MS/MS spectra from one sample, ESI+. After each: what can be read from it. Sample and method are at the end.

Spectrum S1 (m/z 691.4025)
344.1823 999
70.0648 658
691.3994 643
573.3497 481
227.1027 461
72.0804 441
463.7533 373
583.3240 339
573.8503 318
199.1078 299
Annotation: Low-mass fragments fit 72.0804 C4H10N+, 70.0648 C4H8N+. No confident formula. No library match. Eluted at 450 s.

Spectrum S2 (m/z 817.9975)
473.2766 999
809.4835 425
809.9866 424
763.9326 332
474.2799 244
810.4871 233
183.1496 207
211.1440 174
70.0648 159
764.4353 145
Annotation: Low-mass fragments fit 70.0648 C4H8N+. No confident formula. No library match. Eluted at 448 s.

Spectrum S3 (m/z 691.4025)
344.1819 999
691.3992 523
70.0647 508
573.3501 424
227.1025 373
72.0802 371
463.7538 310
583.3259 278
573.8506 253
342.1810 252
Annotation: Low-mass fragments fit 72.0802 C4H10N+, 70.0647 C4H8N+. No confident formula. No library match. Eluted at 447 s.

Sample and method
Species: Burkholderia
MS platform: impact
Sample metadata: time: 48 h; strain: Burkholderia thailandensis E264; extract: solid-phase extraction; medium: LB
Project: Burkholderia trimethoprim LB
Tags: Burkholderia, Trimethoprim
Repository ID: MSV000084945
